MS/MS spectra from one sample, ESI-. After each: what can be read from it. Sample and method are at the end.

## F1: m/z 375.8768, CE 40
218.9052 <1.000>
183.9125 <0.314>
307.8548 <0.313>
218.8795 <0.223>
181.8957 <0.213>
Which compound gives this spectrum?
Likely inorganic or metal-containing ion. The spectrum may be mixed. Retention time: 2.4 min.

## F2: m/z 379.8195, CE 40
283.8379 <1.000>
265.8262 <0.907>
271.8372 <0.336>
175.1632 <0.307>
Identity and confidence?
Likely inorganic or metal-containing ion. Retention time: 2.4 min.

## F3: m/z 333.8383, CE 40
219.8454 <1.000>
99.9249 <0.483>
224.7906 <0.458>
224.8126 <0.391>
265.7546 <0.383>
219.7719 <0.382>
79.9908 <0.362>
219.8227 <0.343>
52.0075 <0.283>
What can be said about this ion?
Likely inorganic or metal-containing ion. The spectrum may be mixed. Retention time: 2.4 min.

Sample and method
Source: Edwardsiella tarda
MS platform: Agilent 6470A
Time: 5 h
Material: Bacterial cells
Medium: M9 minimal medium
Strain: ATCC 15947
Treatment: exogenous L-arginine
Sample metadata: sample source: Wild-type
Project: Impact of Exogenous Arginine Addition on the Bacterial Metabolome
